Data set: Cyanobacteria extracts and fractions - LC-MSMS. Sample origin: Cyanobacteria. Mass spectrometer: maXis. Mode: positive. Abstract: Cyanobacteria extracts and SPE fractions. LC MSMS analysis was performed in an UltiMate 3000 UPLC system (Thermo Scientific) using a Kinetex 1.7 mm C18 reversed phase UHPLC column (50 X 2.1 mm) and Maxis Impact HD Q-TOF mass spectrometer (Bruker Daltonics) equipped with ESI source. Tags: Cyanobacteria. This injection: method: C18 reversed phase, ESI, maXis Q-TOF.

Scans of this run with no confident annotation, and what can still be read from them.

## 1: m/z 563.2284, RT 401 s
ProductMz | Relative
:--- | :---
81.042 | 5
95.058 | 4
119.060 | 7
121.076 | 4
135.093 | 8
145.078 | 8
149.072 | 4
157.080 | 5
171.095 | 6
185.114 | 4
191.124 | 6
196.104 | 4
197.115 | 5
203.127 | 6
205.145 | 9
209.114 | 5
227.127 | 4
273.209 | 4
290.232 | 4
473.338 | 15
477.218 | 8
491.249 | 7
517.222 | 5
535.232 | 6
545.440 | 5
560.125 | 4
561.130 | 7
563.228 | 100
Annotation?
Precursor loses CO to 535.232, CH2O2 to 517.222.

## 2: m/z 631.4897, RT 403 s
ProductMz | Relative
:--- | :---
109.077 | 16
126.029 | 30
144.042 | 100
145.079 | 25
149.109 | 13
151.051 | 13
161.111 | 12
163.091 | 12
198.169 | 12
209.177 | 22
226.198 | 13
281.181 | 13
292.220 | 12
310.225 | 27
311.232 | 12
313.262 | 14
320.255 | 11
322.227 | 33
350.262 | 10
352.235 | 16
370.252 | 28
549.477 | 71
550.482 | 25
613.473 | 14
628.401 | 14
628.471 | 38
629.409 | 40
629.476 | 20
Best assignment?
Precursor loses H2O to 613.473. Low-mass fragments fit 109.077 C6H9N2+.

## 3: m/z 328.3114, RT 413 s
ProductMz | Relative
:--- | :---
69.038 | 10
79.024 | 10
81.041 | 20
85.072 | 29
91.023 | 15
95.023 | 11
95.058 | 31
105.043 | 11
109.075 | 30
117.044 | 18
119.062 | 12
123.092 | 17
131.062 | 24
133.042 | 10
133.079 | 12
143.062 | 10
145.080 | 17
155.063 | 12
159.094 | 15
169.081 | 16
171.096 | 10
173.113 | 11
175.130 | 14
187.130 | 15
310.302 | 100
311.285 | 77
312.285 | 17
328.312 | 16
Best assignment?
Precursor loses NH3 to 311.285, H2O to 310.302. Low-mass fragments fit 123.092 C7H11N2+.
